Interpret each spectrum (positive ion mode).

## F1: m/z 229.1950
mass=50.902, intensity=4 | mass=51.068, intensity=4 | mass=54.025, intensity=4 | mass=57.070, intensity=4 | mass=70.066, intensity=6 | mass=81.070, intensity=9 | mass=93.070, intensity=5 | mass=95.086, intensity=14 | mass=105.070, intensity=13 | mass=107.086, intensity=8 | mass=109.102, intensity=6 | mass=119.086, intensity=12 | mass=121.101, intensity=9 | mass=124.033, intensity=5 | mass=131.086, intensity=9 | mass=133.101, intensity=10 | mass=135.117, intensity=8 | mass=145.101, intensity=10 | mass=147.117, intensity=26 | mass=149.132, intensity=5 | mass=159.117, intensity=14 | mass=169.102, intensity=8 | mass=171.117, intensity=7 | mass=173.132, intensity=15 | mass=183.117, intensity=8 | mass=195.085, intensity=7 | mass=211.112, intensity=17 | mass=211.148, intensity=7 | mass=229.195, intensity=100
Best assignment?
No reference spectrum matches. No confident formula. Mass differences fit C4H8 to 173.132. Fragments with one fitting formula: 173.132 C13H17+, 171.117 C13H15+, 159.117 C12H15+, 147.117 C11H15+, 145.101 C11H13+, 135.117 C10H15+, 133.101 C10H13+, 131.086 C10H11+, 121.101 C9H13+, 119.086 C9H11+, 107.086 C8H11+, 105.070 C8H9+, 95.086 C7H11+, 93.070 C7H9+, 81.070 C6H9+, 57.070 C4H9+. Retention 4.5 min.

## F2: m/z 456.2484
mass=55.055, intensity=8, label=C4H7+ | mass=81.070, intensity=11, label=C6H9+ | mass=83.086, intensity=9, label=C6H11+ | mass=93.070, intensity=8, label=C7H9+ | mass=95.086, intensity=18, label=C7H11+ | mass=105.070, intensity=8, label=C8H9+ | mass=107.086, intensity=18, label=C8H11+ | mass=108.081, intensity=32, label=C7H10N+ | mass=109.101, intensity=15, label=C8H13+ | mass=119.086, intensity=9, label=C9H11+ | mass=121.065, intensity=7, label=C8H9O+ | mass=121.101, intensity=12, label=C9H13+ | mass=125.096, intensity=6, label=C8H13O+ | mass=126.091, intensity=11, label=C7H12NO+ | mass=133.101, intensity=8, label=C10H13+ | mass=135.081, intensity=8, label=C9H11O+ | mass=135.117, intensity=9, label=C10H15+ | mass=145.101, intensity=12, label=C11H13+ | mass=147.116, intensity=13, label=C11H15+ | mass=150.091, intensity=31, label=C9H12NO+ | mass=157.101, intensity=7, label=C12H13+ | mass=159.117, intensity=12, label=C12H15+ | mass=161.133, intensity=9, label=C12H17+ | mass=164.070, intensity=66, label=C9H10NO2+ | mass=166.086, intensity=13 | mass=167.094, intensity=12, label=C9H13NO2+• | mass=168.102, intensity=54, label=C9H14NO2+ | mass=175.148, intensity=7, label=C13H19+ | mass=271.143, intensity=27 | mass=275.174, intensity=11 | mass=331.165, intensity=58, label=C18H23N2O4+ | mass=332.169, intensity=6 | mass=364.205, intensity=7, label=C24H28O3+• | mass=396.228, intensity=13, label=C23H30N3O3+ | mass=438.309, intensity=7 | mass=456.250, intensity=100, label=precursor
What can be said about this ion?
Ion formula probably C25H34N3O5+. Retention 4.3 min.

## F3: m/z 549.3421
mass=78.011, intensity=1 | mass=121.065, intensity=2 | mass=154.868, intensity=2 | mass=180.102, intensity=2 | mass=226.816, intensity=1 | mass=227.155, intensity=5, label=C15H19N2+ | mass=251.985, intensity=2 | mass=299.175, intensity=44, label=C18H23N2O2+ | mass=300.183, intensity=100, label=C18H24N2O2+• | mass=301.186, intensity=8 | mass=385.332, intensity=2 | mass=424.258, intensity=8 | mass=425.267, intensity=12, label=C25H35N3O3+• | mass=549.343, intensity=44, label=precursor
Annotation?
C32H45N4O4+; most likely C32H44N4O4 as [M+H]+. No structure assigned. A better scan would help confirm this. Retention 4.3 min.

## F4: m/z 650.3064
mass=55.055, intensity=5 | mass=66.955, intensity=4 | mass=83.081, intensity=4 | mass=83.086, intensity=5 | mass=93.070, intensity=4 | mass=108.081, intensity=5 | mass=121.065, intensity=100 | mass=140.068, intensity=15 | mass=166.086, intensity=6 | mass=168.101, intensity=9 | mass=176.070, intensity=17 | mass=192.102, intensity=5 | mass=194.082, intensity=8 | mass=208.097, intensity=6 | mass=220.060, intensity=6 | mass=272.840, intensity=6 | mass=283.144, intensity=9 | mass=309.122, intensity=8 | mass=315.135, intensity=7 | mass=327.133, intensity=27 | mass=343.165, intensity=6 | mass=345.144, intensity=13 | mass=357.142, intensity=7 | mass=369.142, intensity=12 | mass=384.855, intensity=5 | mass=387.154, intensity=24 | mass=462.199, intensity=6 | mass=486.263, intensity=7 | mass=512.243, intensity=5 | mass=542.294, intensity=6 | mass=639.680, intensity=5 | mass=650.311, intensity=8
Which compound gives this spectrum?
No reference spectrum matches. Candidate ion formulas, none certain: C31H50NNaO10P+ (96% of fragment height). Fragments with one fitting formula: 121.065 C8H9O+, 108.081 C7H10N+, 83.086 C6H11+. Retention 4.4 min.

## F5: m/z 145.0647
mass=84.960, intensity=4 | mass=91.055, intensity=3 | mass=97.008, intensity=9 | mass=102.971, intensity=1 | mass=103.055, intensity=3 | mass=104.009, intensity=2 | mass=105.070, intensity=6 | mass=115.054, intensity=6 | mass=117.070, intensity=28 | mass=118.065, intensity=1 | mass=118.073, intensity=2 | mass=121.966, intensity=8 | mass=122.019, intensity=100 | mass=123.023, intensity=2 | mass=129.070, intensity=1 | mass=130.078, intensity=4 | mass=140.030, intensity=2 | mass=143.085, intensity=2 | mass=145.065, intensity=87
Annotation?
Composition C10H9O+; not identified further. Retention 4.3 min.

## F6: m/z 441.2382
mass=55.055, intensity=2 | mass=68.998, intensity=3 | mass=81.070, intensity=7, label=C6H9+ | mass=83.086, intensity=2 | mass=90.977, intensity=2 | mass=93.070, intensity=2 | mass=95.086, intensity=3 | mass=103.055, intensity=1 | mass=105.070, intensity=2 | mass=107.086, intensity=2 | mass=108.081, intensity=4 | mass=109.102, intensity=3 | mass=119.086, intensity=2 | mass=121.065, intensity=8, label=C8H9O+ | mass=121.101, intensity=2 | mass=126.091, intensity=3 | mass=133.101, intensity=1 | mass=145.101, intensity=1 | mass=149.060, intensity=100, label=C9H9O2+ | mass=150.063, intensity=5 | mass=150.091, intensity=6, label=C9H12NO+ | mass=159.116, intensity=2 | mass=166.086, intensity=3 | mass=168.102, intensity=16, label=C9H14NO2+ | mass=173.132, intensity=2 | mass=180.102, intensity=8, label=C10H14NO2+ | mass=213.165, intensity=1 | mass=256.133, intensity=5, label=C16H18NO2+ | mass=275.175, intensity=6, label=C16H23N2O2+ | mass=293.185, intensity=3 | mass=316.154, intensity=23, label=C18H22NO4+ | mass=317.158, intensity=2 | mass=353.247, intensity=3 | mass=371.259, intensity=3 | mass=389.269, intensity=2 | mass=441.240, intensity=6, label=precursor
Identity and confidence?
C25H33N2O5+; most likely C25H32N2O5 as [M+H]+. No structure assigned. Retention 4.3 min.

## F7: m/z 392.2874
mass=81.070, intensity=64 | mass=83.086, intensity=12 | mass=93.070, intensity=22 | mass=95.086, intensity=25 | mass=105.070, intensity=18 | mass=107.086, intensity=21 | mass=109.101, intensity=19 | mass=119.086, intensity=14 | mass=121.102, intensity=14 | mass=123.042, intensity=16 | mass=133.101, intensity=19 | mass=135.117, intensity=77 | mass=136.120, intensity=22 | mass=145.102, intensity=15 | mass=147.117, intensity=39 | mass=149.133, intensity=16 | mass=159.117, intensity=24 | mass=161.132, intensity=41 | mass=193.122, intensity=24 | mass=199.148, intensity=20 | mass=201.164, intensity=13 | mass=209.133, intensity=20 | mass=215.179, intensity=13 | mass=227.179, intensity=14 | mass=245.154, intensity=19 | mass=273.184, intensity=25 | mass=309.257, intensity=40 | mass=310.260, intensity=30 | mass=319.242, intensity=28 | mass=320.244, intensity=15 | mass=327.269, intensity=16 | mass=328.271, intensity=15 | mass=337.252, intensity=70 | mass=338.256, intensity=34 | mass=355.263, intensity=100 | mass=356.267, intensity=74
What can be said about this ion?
[M+H]+ of C24H38O4; probably 12-Ketolithocholic acid, CC(CCC(=O)O)C1CCC2C3CCC4CC(O)CCC4(C)C3CC(=O)C12C or a near isomer. The selected precursor is its M+1 isotope peak. Retention 4.4 min.

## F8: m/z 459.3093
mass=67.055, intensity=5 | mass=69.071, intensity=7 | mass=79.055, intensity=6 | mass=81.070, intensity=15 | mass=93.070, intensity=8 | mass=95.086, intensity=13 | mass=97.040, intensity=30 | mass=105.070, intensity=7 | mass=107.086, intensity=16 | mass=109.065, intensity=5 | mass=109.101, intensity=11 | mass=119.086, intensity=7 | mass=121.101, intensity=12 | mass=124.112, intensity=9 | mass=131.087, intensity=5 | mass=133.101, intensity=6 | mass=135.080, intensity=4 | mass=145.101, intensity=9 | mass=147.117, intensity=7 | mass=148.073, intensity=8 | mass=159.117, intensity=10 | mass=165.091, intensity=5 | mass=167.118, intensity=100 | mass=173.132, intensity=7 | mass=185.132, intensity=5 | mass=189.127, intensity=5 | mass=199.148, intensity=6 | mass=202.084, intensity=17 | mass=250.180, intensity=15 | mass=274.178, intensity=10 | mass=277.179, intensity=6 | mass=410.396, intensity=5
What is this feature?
Ion formula probably C28H43O5+. A better scan would help confirm this. Some main peaks are unassigned, so the spectrum may be mixed. Retention 4.4 min.

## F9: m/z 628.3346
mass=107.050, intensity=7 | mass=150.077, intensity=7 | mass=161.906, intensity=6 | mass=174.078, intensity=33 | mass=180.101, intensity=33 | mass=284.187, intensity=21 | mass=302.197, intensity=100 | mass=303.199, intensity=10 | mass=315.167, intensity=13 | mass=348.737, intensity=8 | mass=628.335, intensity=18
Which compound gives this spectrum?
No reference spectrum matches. No confident formula. Fragments with one fitting formula: 174.078 C8H8N5+, 150.077 C6H8N5+, 107.050 C7H7O+. Retention 4.4 min.

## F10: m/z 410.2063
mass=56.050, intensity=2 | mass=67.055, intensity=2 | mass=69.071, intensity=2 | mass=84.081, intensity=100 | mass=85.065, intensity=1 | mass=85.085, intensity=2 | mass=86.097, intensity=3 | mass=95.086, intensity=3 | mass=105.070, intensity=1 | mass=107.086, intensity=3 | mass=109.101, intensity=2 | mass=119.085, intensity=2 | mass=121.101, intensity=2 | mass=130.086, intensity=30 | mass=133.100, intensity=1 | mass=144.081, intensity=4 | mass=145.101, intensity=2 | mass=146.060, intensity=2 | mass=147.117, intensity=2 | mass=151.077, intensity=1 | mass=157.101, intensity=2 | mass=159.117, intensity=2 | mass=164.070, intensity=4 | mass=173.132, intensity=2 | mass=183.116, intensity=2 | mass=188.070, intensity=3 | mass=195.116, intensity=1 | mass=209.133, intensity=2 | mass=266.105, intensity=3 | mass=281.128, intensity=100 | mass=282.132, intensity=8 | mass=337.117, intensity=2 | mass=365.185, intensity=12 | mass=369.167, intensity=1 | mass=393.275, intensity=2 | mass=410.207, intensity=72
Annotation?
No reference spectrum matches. No confident formula. Mass differences fit CH3NO to 365.185. Fragments with one fitting formula: 130.086 C6H12NO2+, 84.081 C5H10N+. Retention 4.4 min.

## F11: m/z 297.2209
mass=81.071, intensity=10, label=C6H9+ | mass=95.086, intensity=10, label=C7H11+ | mass=105.070, intensity=10, label=C8H9+ | mass=107.086, intensity=10, label=C8H11+ | mass=109.102, intensity=7, label=C8H13+ | mass=119.086, intensity=8, label=C9H11+ | mass=121.101, intensity=9, label=C9H13+ | mass=129.070, intensity=16, label=C10H9+ | mass=131.085, intensity=11, label=C10H11+ | mass=133.101, intensity=10, label=C10H13+ | mass=135.117, intensity=7, label=C10H15+ | mass=143.085, intensity=9, label=C11H11+ | mass=145.101, intensity=17, label=C11H13+ | mass=147.117, intensity=5, label=C11H15+ | mass=155.085, intensity=6, label=C12H11+ | mass=157.101, intensity=15, label=C12H13+ | mass=159.117, intensity=9, label=C12H15+ | mass=161.133, intensity=7, label=C12H17+ | mass=169.102, intensity=11, label=C13H13+ | mass=171.117, intensity=13, label=C13H15+ | mass=173.133, intensity=8, label=C13H17+ | mass=183.117, intensity=8, label=C14H15+ | mass=185.132, intensity=7, label=C14H17+ | mass=187.112, intensity=5, label=C13H15O+ | mass=189.126, intensity=5 | mass=195.117, intensity=11, label=C15H15+ | mass=197.132, intensity=8, label=C15H17+ | mass=209.132, intensity=11 | mass=211.148, intensity=7, label=C16H19+ | mass=223.148, intensity=9, label=C17H19+ | mass=237.164, intensity=16, label=C18H21+ | mass=239.179, intensity=12, label=C18H23+ | mass=251.179, intensity=21, label=C19H23+ | mass=253.195, intensity=10, label=C19H25+ | mass=279.210, intensity=31 | mass=297.221, intensity=100, label=precursor
Which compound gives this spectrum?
Composition C21H29O+; not identified further. Likely class: Steroids and steroid derivatives. Retention 4.3 min.
Chance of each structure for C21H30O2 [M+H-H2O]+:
  16-Dehydropregnenolone, CC(=O)C1=CCC2C3CC=C4CC(O)CCC4(C)C3CCC12C: 0.16
  3alpha-Ethynyl-3-hydroxy-5alpha-androstan-17-one, C#CC1(O)CCC2(C)C(CCC3C4CCC(=O)C4(C)CCC32)C1: 0.06
  17-alpha-Pregn-5-en-20-yne-3-beta,17-beta-diol, C#CC1(O)CCC2C3CC=C4CC(O)CCC4(C)C3CCC21C: 0.05
  C#CCC12CCC3C(CCC4CC(O)CCC43C)C1CCC2=O: 0.05
  CC12CCC3C(CC=C4CC(O)CCC43C)C1CCC2=CC=O: 0.04
  something else: 0.64

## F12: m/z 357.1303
mass=79.055, intensity=5, label=C6H7+ | mass=81.071, intensity=15, label=C6H9+ | mass=93.070, intensity=6, label=C7H9+ | mass=95.086, intensity=18, label=C7H11+ | mass=97.065, intensity=4, label=C6H9O+ | mass=105.070, intensity=9, label=C8H9+ | mass=107.086, intensity=10, label=C8H11+ | mass=109.101, intensity=7, label=C8H13+ | mass=119.085, intensity=9, label=C9H11+ | mass=121.101, intensity=9, label=C9H13+ | mass=123.080, intensity=5, label=C8H11O+ | mass=131.086, intensity=8, label=C10H11+ | mass=133.101, intensity=10, label=C10H13+ | mass=134.104, intensity=5 | mass=135.117, intensity=7, label=C10H15+ | mass=137.060, intensity=5, label=C8H9O2+ | mass=145.101, intensity=10, label=C11H13+ | mass=147.117, intensity=7, label=C11H15+ | mass=157.102, intensity=7, label=C12H13+ | mass=158.105, intensity=4 | mass=159.117, intensity=13, label=C12H15+ | mass=160.120, intensity=5 | mass=161.132, intensity=11, label=C12H17+ | mass=171.116, intensity=6, label=C13H15+ | mass=173.132, intensity=6, label=C13H17+ | mass=174.135, intensity=6 | mass=175.149, intensity=5, label=C13H19+ | mass=185.133, intensity=5, label=C14H17+ | mass=197.131, intensity=5 | mass=199.148, intensity=5, label=C15H19+ | mass=213.164, intensity=6 | mass=274.189, intensity=4 | mass=321.221, intensity=11 | mass=338.256, intensity=6 | mass=339.231, intensity=27 | mass=357.131, intensity=100, label=precursor
Annotation?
Ion formula probably C18H22NaO6+. Another ion of the same compound would help confirm this. Retention 4.3 min.

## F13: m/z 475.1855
mass=69.071, intensity=8, label=C5H9+ | mass=81.071, intensity=8, label=C6H9+ | mass=84.081, intensity=7, label=C5H10N+ | mass=91.055, intensity=6, label=C7H7+ | mass=93.070, intensity=12, label=C7H9+ | mass=95.049, intensity=6, label=C6H7O+ | mass=95.086, intensity=15, label=C7H11+ | mass=109.101, intensity=8, label=C8H13+ | mass=119.085, intensity=9, label=C9H11+ | mass=121.065, intensity=81, label=C8H9O+ | mass=121.101, intensity=12, label=C9H13+ | mass=125.096, intensity=7, label=C8H13O+ | mass=133.101, intensity=7, label=C10H13+ | mass=135.117, intensity=9, label=C10H15+ | mass=144.044, intensity=14, label=C9H6NO+ | mass=147.116, intensity=8, label=C11H15+ | mass=151.112, intensity=6, label=C10H15O+ | mass=159.117, intensity=16, label=C12H15+ | mass=161.133, intensity=7, label=C12H17+ | mass=171.116, intensity=6 | mass=173.133, intensity=7, label=C13H17+ | mass=175.111, intensity=6, label=C12H15O+ | mass=185.133, intensity=6, label=C14H17+ | mass=192.065, intensity=12, label=C10H10NO3+ | mass=194.080, intensity=22 | mass=220.061, intensity=6, label=C11H10NO4+ | mass=238.071, intensity=9, label=C11H12NO5+ | mass=291.112, intensity=9 | mass=293.126, intensity=6 | mass=295.108, intensity=22, label=C17H15N2O3+ | mass=311.139, intensity=16, label=C18H19N2O3+ | mass=323.103, intensity=10, label=C18H15N2O4+ | mass=337.118, intensity=48, label=C19H17N2O4+ | mass=355.128, intensity=14, label=C19H19N2O5+ | mass=439.320, intensity=13 | mass=475.186, intensity=100, label=precursor
What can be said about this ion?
Ion formula probably C27H27N2O6+. Retention 4.3 min.

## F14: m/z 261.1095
mass=81.071, intensity=11, label=C6H9+ | mass=99.044, intensity=37, label=C5H7O2+ | mass=101.060, intensity=22, label=C5H9O2+ | mass=105.070, intensity=14, label=C8H9+ | mass=107.086, intensity=9, label=C8H11+ | mass=119.086, intensity=19, label=C9H11+ | mass=121.065, intensity=8, label=C8H9O+ | mass=121.102, intensity=8, label=C9H13+ | mass=123.081, intensity=8, label=C8H11O+ | mass=131.086, intensity=11, label=C10H11+ | mass=133.101, intensity=20, label=C10H13+ | mass=135.081, intensity=13, label=C9H11O+ | mass=145.101, intensity=11, label=C11H13+ | mass=147.081, intensity=36, label=C10H11O+ | mass=147.116, intensity=8, label=C11H15+ | mass=155.085, intensity=8, label=C12H11+ | mass=159.080, intensity=27, label=C11H11O+ | mass=159.117, intensity=13, label=C12H15+ | mass=161.096, intensity=12, label=C11H13O+ | mass=163.075, intensity=14, label=C10H11O2+ | mass=173.096, intensity=12, label=C12H13O+ | mass=173.133, intensity=24 | mass=183.117, intensity=17 | mass=187.112, intensity=13, label=C13H15O+ | mass=187.148, intensity=11 | mass=197.132, intensity=16 | mass=199.112, intensity=31 | mass=201.127, intensity=25 | mass=203.106, intensity=8, label=C13H15O2+ | mass=205.122, intensity=10 | mass=214.216, intensity=8 | mass=215.143, intensity=63 | mass=215.178, intensity=9 | mass=225.127, intensity=19 | mass=243.138, intensity=100 | mass=261.109, intensity=43, label=precursor
What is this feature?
C13H18NaO4+; most likely C13H18O4 as [M+Na]+. No structure assigned. A better scan would help confirm this. Retention 4.4 min.

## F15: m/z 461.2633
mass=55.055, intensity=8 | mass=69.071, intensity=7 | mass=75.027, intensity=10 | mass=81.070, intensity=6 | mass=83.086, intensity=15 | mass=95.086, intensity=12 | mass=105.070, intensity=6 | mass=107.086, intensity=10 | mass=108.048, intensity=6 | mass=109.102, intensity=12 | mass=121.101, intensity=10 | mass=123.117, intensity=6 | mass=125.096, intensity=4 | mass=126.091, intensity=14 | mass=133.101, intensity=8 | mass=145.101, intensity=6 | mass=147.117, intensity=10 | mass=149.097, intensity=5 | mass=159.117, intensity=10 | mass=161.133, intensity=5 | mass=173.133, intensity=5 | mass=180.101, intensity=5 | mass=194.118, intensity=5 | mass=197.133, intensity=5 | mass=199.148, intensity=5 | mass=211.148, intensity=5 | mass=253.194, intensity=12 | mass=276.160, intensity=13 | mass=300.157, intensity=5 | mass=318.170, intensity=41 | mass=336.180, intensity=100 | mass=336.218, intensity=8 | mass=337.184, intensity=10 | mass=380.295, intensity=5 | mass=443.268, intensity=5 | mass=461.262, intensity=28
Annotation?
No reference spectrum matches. No confident formula. Fragments with one fitting formula: 173.133 C13H17+, 159.117 C12H15+, 147.117 C11H15+, 145.101 C11H13+, 133.101 C10H13+, 126.091 C7H12NO+, 123.117 C9H15+, 121.101 C9H13+, 109.102 C8H13+, 107.086 C8H11+, 105.070 C8H9+, 95.086 C7H11+, 83.086 C6H11+, 81.070 C6H9+, 69.071 C5H9+. Retention 4.4 min.

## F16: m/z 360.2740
mass=60.045, intensity=100, label=C2H6NO+ | mass=67.055, intensity=2 | mass=71.086, intensity=2 | mass=81.070, intensity=1 | mass=83.086, intensity=1 | mass=95.086, intensity=2 | mass=99.081, intensity=3 | mass=107.086, intensity=2 | mass=109.101, intensity=5, label=C8H13+ | mass=119.086, intensity=1 | mass=121.065, intensity=1 | mass=133.101, intensity=1 | mass=139.112, intensity=2 | mass=142.122, intensity=6, label=C8H16NO+ | mass=147.117, intensity=1 | mass=155.106, intensity=7, label=C9H15O2+ | mass=157.101, intensity=1 | mass=160.133, intensity=11, label=C8H18NO2+ | mass=173.117, intensity=17, label=C9H17O3+ | mass=180.065, intensity=1 | mass=187.133, intensity=16, label=C10H19O3+ | mass=193.122, intensity=1 | mass=196.134, intensity=2 | mass=225.148, intensity=2 | mass=226.180, intensity=1 | mass=228.159, intensity=3 | mass=237.163, intensity=2 | mass=246.170, intensity=5, label=C12H24NO4+ | mass=251.179, intensity=1 | mass=269.190, intensity=1 | mass=283.169, intensity=3 | mass=297.220, intensity=1 | mass=298.192, intensity=2 | mass=325.216, intensity=1 | mass=342.261, intensity=2 | mass=360.274, intensity=16, label=precursor
What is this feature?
C19H38NO5+; most likely C19H37NO5 as [M+H]+. No structure assigned. Retention 4.3 min.

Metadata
Organism or sample type: Rattus norvegicus
Acquired on: Q Exactive
Strain: Sprague Dawley
Time: time point 2
Latitude and longitude as deposited: 42.06 N, 87.67 W
Method: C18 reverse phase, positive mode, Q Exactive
Extract: methanol-water methanol-water (1:1)
Material: feces
Treatment: prebiotic diet (GOS and polydextrose)
Title: ONR Primary - Stool and Plasma
